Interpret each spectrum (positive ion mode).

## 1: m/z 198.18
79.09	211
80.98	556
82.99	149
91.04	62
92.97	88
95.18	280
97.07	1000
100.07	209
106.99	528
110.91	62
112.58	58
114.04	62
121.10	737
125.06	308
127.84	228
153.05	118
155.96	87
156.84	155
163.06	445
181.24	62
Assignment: Tentative composition C12H24NO+. This spectrum alone may not be enough to confirm it. Eluted at 47.8 min. CE 35.

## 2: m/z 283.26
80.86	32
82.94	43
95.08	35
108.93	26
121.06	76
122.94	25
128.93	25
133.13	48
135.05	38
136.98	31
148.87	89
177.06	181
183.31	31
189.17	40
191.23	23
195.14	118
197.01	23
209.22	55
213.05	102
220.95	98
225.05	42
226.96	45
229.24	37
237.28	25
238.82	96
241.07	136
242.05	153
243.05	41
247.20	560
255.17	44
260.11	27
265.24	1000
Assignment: Tentative composition C18H35O2+. This spectrum alone may not be enough to confirm it. Eluted at 44.1 min. CE 35.

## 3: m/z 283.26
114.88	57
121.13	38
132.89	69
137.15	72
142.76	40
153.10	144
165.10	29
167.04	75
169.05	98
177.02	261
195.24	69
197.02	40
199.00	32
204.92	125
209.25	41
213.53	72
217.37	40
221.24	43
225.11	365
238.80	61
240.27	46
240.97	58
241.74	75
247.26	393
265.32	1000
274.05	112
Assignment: Tentative composition C18H35O2+. This spectrum alone may not be enough to confirm it. Eluted at 50.1 min. CE 35.

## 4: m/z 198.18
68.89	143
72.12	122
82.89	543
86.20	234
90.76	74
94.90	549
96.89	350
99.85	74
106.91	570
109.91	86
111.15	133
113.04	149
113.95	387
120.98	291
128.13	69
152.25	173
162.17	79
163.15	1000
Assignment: Tentative composition C12H24NO+. This spectrum alone may not be enough to confirm it. Eluted at 48.7 min. CE 35.

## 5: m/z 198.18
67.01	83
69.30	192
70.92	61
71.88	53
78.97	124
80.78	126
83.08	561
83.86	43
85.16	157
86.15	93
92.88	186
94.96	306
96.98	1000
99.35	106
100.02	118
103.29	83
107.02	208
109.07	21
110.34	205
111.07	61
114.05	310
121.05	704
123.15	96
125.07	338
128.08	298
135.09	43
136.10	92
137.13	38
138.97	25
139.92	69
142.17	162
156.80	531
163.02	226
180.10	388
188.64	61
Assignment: Tentative composition C12H24NO+. This spectrum alone may not be enough to confirm it. Eluted at 47.4 min. CE 35.

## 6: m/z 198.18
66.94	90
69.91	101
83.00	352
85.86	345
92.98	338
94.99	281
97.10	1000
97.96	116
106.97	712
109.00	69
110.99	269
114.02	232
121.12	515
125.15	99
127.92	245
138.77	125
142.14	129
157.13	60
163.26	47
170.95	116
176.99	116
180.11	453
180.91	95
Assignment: Tentative composition C12H24NO+. This spectrum alone may not be enough to confirm it. Eluted at 48.2 min. CE 35.

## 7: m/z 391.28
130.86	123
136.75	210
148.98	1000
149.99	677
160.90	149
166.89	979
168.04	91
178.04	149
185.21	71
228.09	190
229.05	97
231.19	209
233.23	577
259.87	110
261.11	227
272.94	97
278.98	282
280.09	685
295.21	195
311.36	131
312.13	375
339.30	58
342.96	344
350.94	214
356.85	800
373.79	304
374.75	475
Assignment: Tentative composition C24H39O4+. This spectrum alone may not be enough to confirm it. Eluted at 50.0 min. CE 35.

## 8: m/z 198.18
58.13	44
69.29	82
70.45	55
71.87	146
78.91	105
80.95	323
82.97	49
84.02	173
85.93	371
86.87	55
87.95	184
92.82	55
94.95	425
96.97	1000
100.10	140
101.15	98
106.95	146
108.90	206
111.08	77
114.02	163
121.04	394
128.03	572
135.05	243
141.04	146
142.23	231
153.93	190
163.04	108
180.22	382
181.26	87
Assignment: Tentative composition C12H24NO+. This spectrum alone may not be enough to confirm it. The spectrum may be mixed. Eluted at 51.1 min. CE 35.

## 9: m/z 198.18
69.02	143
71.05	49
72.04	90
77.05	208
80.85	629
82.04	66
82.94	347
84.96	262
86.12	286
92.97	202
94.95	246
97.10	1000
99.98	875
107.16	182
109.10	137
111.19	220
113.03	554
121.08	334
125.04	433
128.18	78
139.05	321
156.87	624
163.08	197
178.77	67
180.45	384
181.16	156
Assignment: Tentative composition C12H24NO+. This spectrum alone may not be enough to confirm it. The spectrum may be mixed. Eluted at 45.7 min. CE 35.

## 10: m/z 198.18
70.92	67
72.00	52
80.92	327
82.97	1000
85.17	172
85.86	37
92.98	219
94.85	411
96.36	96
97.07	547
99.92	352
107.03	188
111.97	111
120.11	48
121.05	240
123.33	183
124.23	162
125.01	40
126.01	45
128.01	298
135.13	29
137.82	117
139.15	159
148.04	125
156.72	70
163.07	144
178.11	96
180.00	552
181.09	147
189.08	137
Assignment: Tentative composition C12H24NO+. This spectrum alone may not be enough to confirm it. Eluted at 50.3 min. CE 35.

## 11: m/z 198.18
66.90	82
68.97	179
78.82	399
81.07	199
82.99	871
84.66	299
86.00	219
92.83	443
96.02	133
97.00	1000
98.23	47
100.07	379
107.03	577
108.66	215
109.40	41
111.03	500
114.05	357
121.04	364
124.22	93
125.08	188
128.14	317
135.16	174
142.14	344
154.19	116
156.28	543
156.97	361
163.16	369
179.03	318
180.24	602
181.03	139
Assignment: Tentative composition C12H24NO+. This spectrum alone may not be enough to confirm it. Eluted at 49.0 min. CE 35.

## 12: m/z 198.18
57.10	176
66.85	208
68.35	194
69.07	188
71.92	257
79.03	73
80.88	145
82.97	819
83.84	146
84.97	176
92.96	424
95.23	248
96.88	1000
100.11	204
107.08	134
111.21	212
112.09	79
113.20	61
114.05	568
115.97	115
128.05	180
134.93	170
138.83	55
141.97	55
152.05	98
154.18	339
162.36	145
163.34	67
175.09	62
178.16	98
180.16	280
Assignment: Tentative composition C12H24NO+. This spectrum alone may not be enough to confirm it. The spectrum may be mixed. Eluted at 49.9 min. CE 35.

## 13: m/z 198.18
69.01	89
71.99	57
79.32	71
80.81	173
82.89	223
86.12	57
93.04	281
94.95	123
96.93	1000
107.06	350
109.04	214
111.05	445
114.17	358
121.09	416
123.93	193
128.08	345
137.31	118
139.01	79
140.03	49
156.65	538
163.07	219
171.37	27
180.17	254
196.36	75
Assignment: Tentative composition C12H24NO+. This spectrum alone may not be enough to confirm it. The spectrum may be mixed. Eluted at 49.5 min. CE 35.

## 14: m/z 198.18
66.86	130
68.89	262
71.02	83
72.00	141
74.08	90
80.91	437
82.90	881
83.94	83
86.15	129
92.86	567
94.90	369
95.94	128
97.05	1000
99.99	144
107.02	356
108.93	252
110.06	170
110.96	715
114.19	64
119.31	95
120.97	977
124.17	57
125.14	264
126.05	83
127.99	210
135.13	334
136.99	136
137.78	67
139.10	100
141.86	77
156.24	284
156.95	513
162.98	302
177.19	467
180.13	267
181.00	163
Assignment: Tentative composition C12H24NO+. This spectrum alone may not be enough to confirm it. Eluted at 44.5 min. CE 35.

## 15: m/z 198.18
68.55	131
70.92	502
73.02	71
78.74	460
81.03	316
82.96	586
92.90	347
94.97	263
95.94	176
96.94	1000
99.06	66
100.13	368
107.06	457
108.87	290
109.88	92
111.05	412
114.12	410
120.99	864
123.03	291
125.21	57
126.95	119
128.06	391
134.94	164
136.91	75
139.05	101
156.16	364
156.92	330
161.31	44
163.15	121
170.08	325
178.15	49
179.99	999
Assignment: Tentative composition C12H24NO+. This spectrum alone may not be enough to confirm it. Eluted at 48.2 min. CE 35.

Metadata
Instrument: LTQ-FT (Thermo Fisher Scientific)
Sample: blank or medium control
Data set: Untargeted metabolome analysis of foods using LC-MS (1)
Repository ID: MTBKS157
